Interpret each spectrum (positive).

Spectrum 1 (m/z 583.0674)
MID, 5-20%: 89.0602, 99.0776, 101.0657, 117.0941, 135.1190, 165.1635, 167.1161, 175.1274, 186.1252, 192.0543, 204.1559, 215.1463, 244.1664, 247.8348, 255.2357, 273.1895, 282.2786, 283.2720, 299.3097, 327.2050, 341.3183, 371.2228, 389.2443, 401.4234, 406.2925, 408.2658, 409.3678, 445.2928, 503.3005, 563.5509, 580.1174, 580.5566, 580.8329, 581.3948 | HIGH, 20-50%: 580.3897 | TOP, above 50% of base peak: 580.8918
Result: Low-mass fragments fit 165.1635 C12H21+, 89.0602 C4H9O2+. Formula: undetermined. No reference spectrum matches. Elutes at 9.0 min.

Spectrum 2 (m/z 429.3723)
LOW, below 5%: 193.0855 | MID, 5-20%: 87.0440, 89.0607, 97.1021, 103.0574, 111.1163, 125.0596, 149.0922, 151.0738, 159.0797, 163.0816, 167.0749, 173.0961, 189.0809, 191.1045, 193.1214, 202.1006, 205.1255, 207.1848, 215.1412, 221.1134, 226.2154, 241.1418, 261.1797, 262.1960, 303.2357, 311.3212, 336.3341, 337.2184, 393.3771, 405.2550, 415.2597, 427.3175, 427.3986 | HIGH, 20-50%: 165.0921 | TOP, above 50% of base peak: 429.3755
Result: Low-mass fragments fit 111.1163 C8H15+, 87.0440 C4H7O2+. Formula: undetermined. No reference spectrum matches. Elutes at 9.1 min.

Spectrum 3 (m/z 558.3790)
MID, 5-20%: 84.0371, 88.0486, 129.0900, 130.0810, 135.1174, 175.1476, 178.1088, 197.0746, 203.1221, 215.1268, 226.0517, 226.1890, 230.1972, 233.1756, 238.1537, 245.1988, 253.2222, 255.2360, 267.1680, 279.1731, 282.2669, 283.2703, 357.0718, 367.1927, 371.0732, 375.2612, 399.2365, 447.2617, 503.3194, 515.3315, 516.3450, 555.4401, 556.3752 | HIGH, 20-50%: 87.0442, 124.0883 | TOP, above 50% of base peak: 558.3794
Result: Low-mass fragments fit 135.1174 C10H15+, 87.0442 C4H7O2+. Formula: undetermined. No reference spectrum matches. Elutes at 9.1 min.

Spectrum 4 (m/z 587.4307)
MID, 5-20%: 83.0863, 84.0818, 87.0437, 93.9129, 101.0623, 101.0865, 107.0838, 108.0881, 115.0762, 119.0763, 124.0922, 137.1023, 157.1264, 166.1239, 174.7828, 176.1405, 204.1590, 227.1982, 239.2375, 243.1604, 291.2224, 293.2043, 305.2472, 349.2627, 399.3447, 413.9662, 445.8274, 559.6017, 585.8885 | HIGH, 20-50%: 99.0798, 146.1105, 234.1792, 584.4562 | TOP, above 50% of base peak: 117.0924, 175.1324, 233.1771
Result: Tentative composition C36H59O6+. This scan alone may not settle the call. Elutes at 9.1 min.

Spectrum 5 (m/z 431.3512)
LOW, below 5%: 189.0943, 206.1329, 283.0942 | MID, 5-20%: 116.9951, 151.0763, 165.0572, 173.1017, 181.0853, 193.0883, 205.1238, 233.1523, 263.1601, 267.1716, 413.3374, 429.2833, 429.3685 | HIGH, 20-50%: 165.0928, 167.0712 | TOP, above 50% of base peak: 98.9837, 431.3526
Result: Tentative composition C28H47O3+. This scan alone may not settle the call. Some main peaks are unassigned, so the spectrum may be mixed. Elutes at 9.2 min.

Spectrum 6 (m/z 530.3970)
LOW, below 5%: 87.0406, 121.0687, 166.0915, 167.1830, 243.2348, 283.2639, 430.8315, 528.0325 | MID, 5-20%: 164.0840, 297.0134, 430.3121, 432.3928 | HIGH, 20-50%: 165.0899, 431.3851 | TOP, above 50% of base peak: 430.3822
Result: Tentative composition C34H53NNaO2+. This ion alone may not settle the call. Elutes at 9.2 min.
Fragment ions: 165.0899 C10H13O2+ | 283.2639 C18H35O2+ | 430.3822 C29H50O2+•

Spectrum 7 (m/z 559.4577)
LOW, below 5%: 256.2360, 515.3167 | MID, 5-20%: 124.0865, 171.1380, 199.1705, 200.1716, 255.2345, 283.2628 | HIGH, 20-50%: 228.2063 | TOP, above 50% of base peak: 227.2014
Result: Likely formula C32H62O7 ([M+H]+, ion C32H63O7+). This scan alone may not settle the call. Elutes at 9.2 min.
Fragment ions: 171.1380 C10H19O2+ | 227.2014 C14H27O2+ | 283.2628 C18H35O2+
Ranked candidates: CCCCCCCCCCCC(=O)OCCOCCOCCOCCOC(=O)CCCCCCCCCCC as [M+H]+, p=45% | CCCCCCCCCCCC(=O)OCCOCCOCCOCCOCCOCCOCCCCCCCC as [M+H-H2O]+, p=7% | something else, p=48%

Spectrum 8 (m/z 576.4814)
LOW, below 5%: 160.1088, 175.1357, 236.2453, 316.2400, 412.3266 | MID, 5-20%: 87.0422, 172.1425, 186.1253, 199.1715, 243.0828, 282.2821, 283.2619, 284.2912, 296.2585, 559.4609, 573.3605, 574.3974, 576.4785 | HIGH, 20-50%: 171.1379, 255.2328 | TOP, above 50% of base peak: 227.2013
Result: Tentative composition C32H66NO7+. This scan alone may not settle the call. Elutes at 9.2 min.
Fragment ions: 171.1379 C10H19O2+ | 227.2013 C14H27O2+ | 255.2328 C16H31O2+ | 283.2619 C18H35O2+ | 296.2585 C18H34NO2+ | 576.4785 C32H66NO7+ (precursor)

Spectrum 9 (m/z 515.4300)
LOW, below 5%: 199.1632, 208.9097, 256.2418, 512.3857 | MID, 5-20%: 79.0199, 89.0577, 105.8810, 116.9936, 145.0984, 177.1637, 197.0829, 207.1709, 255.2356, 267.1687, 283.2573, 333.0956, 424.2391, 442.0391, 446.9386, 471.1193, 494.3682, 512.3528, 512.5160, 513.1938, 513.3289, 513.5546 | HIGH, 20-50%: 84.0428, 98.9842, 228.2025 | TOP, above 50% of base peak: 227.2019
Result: Tentative composition C30H59O6+. Elutes at 9.3 min.

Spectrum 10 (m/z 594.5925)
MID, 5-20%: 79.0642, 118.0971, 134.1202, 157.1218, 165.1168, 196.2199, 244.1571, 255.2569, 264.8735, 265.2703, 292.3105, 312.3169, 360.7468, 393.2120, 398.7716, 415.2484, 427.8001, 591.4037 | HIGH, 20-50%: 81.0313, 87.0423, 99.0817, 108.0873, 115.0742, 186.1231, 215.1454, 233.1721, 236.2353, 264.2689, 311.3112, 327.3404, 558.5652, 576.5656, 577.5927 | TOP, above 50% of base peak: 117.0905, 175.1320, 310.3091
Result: Low-mass fragments fit 118.0971 C4H12N3O+. Candidate ion formulas, none certain: C37H76N3O2+, score 0.10. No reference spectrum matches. Elutes at 9.3 min.

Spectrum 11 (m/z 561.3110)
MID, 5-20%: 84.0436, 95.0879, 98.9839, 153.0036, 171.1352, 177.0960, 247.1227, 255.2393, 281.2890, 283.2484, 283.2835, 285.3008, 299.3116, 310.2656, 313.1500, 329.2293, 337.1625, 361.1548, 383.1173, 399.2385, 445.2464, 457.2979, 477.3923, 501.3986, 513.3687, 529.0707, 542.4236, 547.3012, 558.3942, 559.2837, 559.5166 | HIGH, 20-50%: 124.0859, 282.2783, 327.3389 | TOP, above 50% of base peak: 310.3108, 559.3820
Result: Low-mass fragments fit 124.0859 C6H10N3+, 84.0436 C4H6NO+. Formula: undetermined. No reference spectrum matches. Elutes at 9.3 min.

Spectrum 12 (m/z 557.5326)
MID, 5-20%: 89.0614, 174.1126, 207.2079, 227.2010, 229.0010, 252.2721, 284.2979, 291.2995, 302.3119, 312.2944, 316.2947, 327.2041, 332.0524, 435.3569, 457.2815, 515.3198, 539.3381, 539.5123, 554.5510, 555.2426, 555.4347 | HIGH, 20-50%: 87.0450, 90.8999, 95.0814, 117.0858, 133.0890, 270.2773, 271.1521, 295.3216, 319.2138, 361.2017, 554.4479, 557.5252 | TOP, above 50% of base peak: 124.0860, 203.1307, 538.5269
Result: Tentative composition C34H70NO4+. What was isolated is the M+1 isotope of that ion. Elutes at 9.3 min.

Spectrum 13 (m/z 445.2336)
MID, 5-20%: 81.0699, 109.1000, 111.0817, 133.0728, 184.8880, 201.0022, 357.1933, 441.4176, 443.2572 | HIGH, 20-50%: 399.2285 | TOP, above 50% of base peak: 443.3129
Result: Neutral losses: CH2O2 to 399.2285. Low-mass fragments fit 81.0699 C6H9+. Formula: undetermined. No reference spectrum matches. Elutes at 9.3 min.

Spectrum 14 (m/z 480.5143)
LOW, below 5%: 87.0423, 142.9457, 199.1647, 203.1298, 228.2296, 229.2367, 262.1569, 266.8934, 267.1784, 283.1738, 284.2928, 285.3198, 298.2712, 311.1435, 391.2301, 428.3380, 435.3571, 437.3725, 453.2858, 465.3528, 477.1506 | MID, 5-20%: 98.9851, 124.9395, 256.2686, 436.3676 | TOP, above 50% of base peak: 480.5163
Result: Tentative composition C32H66NO+. This scan alone may not settle the call. Elutes at 9.4 min.

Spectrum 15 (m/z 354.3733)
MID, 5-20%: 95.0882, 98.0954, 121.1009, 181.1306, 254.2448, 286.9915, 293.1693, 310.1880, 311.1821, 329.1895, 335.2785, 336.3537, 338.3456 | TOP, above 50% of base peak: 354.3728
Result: Tentative composition C23H48NO+. This scan alone may not settle the call. Elutes at 9.5 min.

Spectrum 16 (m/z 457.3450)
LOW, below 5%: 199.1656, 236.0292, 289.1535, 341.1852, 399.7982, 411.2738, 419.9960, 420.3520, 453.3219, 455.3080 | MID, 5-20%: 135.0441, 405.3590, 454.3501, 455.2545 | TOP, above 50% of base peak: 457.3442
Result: Tentative composition C28H45N2O3+. This scan alone may not settle the call. Elutes at 9.6 min.

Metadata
Organism: Homo sapiens
Instrument: maXis
Study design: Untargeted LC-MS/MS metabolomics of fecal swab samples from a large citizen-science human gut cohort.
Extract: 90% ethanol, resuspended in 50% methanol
Material: feces
Clinical group: unhealthy (not otherwise specified)
Data set: AmericanGut3K dataset
Keywords: Fecal
